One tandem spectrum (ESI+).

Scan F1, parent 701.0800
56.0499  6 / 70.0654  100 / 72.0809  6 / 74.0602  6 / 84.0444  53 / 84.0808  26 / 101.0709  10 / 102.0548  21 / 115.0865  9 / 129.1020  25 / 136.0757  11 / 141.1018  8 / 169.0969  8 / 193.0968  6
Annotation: By mass alone: 169.0969 C8H13N2O2+, 136.0757 C8H10NO+, 129.1020 C6H13N2O+, 115.0865 C5H11N2O+, 102.0548 C4H8NO2+, 101.0709 C4H9N2O+, 84.0808 C5H10N+, 84.0444 C4H6NO+, 74.0602 C3H8NO+, 72.0809 C4H10N+, 70.0654 C4H8N+, 56.0499 C3H6N+. Possible markers: 84.0808 (lysine or pipecolate immonium), 84.0444 (glutamate or glutamine fragment), 70.0654 (proline immonium). No formula scored well. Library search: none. Elutes at 157 s.

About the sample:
Source: Mus musculus
MS platform: Q Exactive
Preparation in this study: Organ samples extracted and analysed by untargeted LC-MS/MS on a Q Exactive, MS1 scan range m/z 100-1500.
This injection: material: brain; sex: female
Title: ABX 3D Mouse Plates 22-28
